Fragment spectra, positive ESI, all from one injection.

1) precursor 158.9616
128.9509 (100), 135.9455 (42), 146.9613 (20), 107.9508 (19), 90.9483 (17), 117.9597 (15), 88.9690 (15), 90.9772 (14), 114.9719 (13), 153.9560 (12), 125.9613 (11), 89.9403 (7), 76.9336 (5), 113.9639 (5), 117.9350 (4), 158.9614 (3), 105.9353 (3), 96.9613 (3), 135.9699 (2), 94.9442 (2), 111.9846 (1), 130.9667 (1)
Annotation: Likely inorganic or metal-containing ion. Eluted at 265 s.

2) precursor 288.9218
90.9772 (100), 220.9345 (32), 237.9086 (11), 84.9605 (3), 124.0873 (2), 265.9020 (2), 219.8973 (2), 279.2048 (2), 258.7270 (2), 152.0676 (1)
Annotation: Likely inorganic or metal-containing ion. Eluted at 275 s.

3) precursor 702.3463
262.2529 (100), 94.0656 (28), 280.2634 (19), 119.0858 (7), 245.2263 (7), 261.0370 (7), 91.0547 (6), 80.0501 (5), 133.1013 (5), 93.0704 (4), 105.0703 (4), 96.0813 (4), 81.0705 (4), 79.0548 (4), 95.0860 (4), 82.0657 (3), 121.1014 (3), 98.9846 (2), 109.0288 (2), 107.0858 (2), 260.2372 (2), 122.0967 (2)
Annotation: Tentative composition C30H57NO15P+. Eluted at 277 s.
Fragment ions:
  280.2634: C18H34NO+
  262.2529: C18H32N+
  261.0370: C6H14O9P+
  245.2263: C18H29+
  133.1013: C10H13+
  119.0858: C9H11+
  105.0703: C8H9+
  96.0813: C6H10N+
  94.0656: C6H8N+
  93.0704: C7H9+
  91.0547: C7H7+
  81.0705: C6H9+
  80.0501: C5H6N+

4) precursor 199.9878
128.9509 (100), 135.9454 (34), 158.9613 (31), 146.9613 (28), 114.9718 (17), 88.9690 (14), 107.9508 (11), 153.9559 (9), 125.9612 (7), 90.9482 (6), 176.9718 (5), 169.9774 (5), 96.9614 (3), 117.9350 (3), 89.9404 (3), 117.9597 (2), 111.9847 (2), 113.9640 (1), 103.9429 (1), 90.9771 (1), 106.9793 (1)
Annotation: Likely inorganic or metal-containing ion. Eluted at 281 s.

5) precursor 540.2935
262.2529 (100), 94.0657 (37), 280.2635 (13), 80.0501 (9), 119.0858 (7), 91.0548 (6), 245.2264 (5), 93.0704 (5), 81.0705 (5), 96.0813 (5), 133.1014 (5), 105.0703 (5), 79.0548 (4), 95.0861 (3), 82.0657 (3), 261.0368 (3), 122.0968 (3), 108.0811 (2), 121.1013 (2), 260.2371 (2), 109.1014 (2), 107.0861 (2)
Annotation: Tentative composition C24H47NO10P+. Eluted at 282 s.
Fragment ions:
  280.2635: C18H34NO+
  262.2529: C18H32N+
  245.2264: C18H29+
  133.1014: C10H13+
  119.0858: C9H11+
  105.0703: C8H9+
  96.0813: C6H10N+
  94.0657: C6H8N+
  93.0704: C7H9+
  91.0548: C7H7+
  81.0705: C6H9+
  80.0501: C5H6N+

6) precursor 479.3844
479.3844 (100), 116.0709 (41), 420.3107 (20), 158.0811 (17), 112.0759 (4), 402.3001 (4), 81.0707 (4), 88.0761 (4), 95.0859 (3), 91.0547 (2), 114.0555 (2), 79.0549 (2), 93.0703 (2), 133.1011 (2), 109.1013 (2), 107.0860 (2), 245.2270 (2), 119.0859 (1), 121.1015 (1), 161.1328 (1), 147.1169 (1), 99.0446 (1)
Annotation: Tentative composition C28H51N2O4+. Eluted at 283 s.
Fragment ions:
  479.3844: precursor
  420.3107: C25H42NO4+
  402.3001: C25H40NO3+
  158.0811: C7H12NO3+
  133.1011: C10H13+
  116.0709: C5H10NO2+
  114.0555: C5H8NO2+
  112.0759: C6H10NO+
  109.1013: C8H13+
  107.0860: C8H11+
  95.0859: C7H11+
  93.0703: C7H9+
  91.0547: C7H7+
  88.0761: C4H10NO+
  81.0707: C6H9+
  79.0549: C6H7+

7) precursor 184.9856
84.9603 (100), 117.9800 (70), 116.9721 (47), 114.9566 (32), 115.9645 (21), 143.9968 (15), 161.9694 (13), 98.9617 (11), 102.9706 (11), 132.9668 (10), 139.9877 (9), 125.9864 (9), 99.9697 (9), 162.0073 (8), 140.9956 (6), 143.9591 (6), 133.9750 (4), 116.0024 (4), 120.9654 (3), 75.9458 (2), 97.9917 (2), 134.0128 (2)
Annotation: Likely inorganic or metal-containing ion. Eluted at 284 s.

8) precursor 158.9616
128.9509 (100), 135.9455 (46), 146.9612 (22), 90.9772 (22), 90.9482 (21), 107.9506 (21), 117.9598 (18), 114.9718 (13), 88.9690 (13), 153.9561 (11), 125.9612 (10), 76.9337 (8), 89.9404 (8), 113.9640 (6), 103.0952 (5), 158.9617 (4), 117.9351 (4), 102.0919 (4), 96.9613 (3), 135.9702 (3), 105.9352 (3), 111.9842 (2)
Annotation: Likely inorganic or metal-containing ion. Eluted at 287 s.

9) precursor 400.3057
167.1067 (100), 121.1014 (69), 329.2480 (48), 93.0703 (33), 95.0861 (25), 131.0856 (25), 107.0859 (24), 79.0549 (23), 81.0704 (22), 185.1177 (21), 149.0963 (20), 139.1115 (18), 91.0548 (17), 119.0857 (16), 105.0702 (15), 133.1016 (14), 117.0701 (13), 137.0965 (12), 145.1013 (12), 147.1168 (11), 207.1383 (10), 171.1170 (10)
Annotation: Tentatively the lipid FA 22:3;O3 (C22H38O5, [M+NH4]+). Eluted at 299 s.
Fragment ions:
  329.2480: C22H33O2+
  207.1383: C13H19O2+
  185.1177: C10H17O3+
  171.1170: C13H15+
  167.1067: C10H15O2+
  149.0963: C10H13O+
  147.1168: C11H15+
  145.1013: C11H13+
  139.1115: C9H15O+
  137.0965: C9H13O+
  133.1016: C10H13+
  131.0856: C10H11+
  121.1014: C9H13+
  119.0857: C9H11+
  117.0701: C9H9+
  107.0859: C8H11+
  105.0702: C8H9+
  95.0861: C7H11+
  93.0703: C7H9+
  91.0548: C7H7+
  81.0704: C6H9+
  79.0549: C6H7+

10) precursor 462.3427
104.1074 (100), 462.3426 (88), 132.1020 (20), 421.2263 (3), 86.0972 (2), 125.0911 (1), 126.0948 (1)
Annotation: [M+H]+ of C24H47NO7; a weak lead is LDGCC 14:0, CCCCCCCCCCCCCC(=O)OCC(O)COC(OCC[N+](C)(C)C)C(=O)[O-] or something close to it. Eluted at 300 s.
Fragment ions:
  462.3426: precursor
  132.1020: C6H14NO2+
  104.1074: C5H14NO+
Structure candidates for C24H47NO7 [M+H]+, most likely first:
  LDGCC 14:0, CCCCCCCCCCCCCC(=O)OCC(O)COC(OCC[N+](C)(C)C)C(=O)[O-], p=0.63
  something else, p=0.37

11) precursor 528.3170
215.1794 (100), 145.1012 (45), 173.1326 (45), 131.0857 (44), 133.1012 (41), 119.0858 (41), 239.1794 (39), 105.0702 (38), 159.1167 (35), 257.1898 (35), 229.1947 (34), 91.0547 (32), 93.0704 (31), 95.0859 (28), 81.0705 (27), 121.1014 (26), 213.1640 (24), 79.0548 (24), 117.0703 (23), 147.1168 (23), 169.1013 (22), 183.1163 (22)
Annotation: Tentative composition C27H46NO9+. Eluted at 312 s.
Fragment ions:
  257.1898: C18H25O+
  239.1794: C18H23+
  229.1947: C17H25+
  215.1794: C16H23+
  213.1640: C16H21+
  173.1326: C13H17+
  169.1013: C13H13+
  159.1167: C12H15+
  147.1168: C11H15+
  145.1012: C11H13+
  133.1012: C10H13+
  131.0857: C10H11+
  121.1014: C9H13+
  119.0858: C9H11+
  117.0703: C9H9+
  105.0702: C8H9+
  95.0859: C7H11+
  93.0704: C7H9+
  91.0547: C7H7+
  81.0705: C6H9+
  79.0548: C6H7+

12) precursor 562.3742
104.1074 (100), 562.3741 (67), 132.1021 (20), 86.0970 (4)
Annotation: [M+H]+ of C32H51NO7; a weak lead is LDGCC 22:6, CCC=CCC=CCC=CCC=CCC=CCC=CCCC(=O)OCC(O)COC(OCC[N+](C)(C)C)C(=O)[O-] or something close to it. Eluted at 314 s.
Fragment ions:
  562.3741: precursor
  132.1021: C6H14NO2+
  104.1074: C5H14NO+
  86.0970: C5H12N+
Structure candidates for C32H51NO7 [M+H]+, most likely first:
  LDGCC 22:6, CCC=CCC=CCC=CCC=CCC=CCC=CCCC(=O)OCC(O)COC(OCC[N+](C)(C)C)C(=O)[O-], p=0.67
  CCC=CCC=CCC=CCC=CCC=CCC=CCCC(=O)OC(CO)COC(OCC[N+](C)(C)C)C(=O)[O-] (in silico), p=0.03
  something else, p=0.30

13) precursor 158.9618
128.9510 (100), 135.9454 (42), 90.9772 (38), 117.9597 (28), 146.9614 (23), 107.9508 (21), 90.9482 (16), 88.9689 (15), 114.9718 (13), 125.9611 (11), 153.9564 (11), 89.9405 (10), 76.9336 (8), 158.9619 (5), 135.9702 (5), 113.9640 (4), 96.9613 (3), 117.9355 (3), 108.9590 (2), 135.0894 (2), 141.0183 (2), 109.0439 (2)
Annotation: Likely inorganic or metal-containing ion. Eluted at 324 s.

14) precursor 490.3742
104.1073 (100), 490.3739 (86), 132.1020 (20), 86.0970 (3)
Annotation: [M+H]+ of C26H51NO7; probably LDGCC 16:0, CCCCCCCCCCCCCCCC(=O)OCC(O)COC(OCC[N+](C)(C)C)C(=O)[O-] or a near isomer. Eluted at 325 s.
Fragment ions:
  490.3739: precursor
  132.1020: C6H14NO2+
  104.1073: C5H14NO+
Structure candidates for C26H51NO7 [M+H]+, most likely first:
  LDGCC 16:0, CCCCCCCCCCCCCCCC(=O)OCC(O)COC(OCC[N+](C)(C)C)C(=O)[O-], p=0.84
  something else, p=0.16

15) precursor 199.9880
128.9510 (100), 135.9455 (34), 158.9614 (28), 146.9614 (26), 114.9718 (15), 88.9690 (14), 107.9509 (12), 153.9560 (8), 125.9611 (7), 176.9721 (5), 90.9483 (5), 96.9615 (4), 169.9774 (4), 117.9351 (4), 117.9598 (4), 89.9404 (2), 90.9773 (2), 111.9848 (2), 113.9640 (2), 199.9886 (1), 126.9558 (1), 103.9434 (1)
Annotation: Likely inorganic or metal-containing ion. Eluted at 330 s.

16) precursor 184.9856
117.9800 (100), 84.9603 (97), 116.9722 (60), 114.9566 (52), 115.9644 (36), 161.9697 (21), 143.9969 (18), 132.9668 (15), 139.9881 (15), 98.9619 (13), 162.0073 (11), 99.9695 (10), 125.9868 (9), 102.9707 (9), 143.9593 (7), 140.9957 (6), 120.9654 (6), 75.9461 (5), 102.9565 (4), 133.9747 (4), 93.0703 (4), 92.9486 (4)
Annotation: Likely inorganic or metal-containing ion. Eluted at 331 s.

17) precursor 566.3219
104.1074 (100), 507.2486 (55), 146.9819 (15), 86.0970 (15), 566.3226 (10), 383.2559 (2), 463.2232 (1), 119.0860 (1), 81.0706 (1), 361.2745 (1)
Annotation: Tentatively the lipid LPC 20:4 (C28H50NO7P, [M+Na]+). Eluted at 333 s.
Fragment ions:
  566.3226: precursor
  507.2486: C25H41NaO7P+
  146.9819: C2H5NaO4P+
  104.1074: C5H14NO+
  86.0970: C5H12N+

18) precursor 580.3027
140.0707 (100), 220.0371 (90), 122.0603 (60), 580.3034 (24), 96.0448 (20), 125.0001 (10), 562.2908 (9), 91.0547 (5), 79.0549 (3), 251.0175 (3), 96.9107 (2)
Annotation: Tentative formulas, best first: C23H52NO11P2+ (97% of fragment height). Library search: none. Eluted at 341 s.

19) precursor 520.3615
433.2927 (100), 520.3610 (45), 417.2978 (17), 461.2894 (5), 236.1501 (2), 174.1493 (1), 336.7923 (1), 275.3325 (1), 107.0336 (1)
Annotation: Tentative composition C28H51NNaO6+. This scan alone may not settle the call. Eluted at 353 s.
Fragment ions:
  520.3610: precursor
  461.2894: C25H42NaO6+
  433.2927: C24H42NaO5+
  417.2978: C24H42NaO4+

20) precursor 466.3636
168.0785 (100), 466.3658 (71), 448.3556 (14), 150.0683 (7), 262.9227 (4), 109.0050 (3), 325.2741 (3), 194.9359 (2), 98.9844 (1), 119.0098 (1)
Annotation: Tentative composition C24H53NO5P+. Eluted at 357 s.
Fragment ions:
  466.3658: precursor
  448.3556: C24H51NO4P+
  168.0785: C5H15NO3P+

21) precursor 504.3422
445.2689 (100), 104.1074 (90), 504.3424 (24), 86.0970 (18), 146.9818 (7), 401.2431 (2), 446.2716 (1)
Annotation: Tentatively the lipid LPC O-16:0 (C24H52NO6P, [M+Na]+). Eluted at 358 s.
Fragment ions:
  504.3424: precursor
  445.2689: C21H43NaO6P+
  146.9818: C2H5NaO4P+
  104.1074: C5H14NO+
  86.0970: C5H12N+

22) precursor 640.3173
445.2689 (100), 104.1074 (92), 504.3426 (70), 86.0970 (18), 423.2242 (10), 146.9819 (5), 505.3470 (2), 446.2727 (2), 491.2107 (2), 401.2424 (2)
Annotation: Formula: undetermined. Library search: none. Eluted at 358 s.

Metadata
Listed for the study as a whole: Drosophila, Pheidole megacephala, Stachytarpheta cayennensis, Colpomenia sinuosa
MS platform: Q Exactive
Sample metadata: latitude and longitude as deposited: 21.64 N, 158.07 W; method: C18 reverse phase, positive mode, Q Exactive; material: insect; extract: methanol-water (4:1)
Project: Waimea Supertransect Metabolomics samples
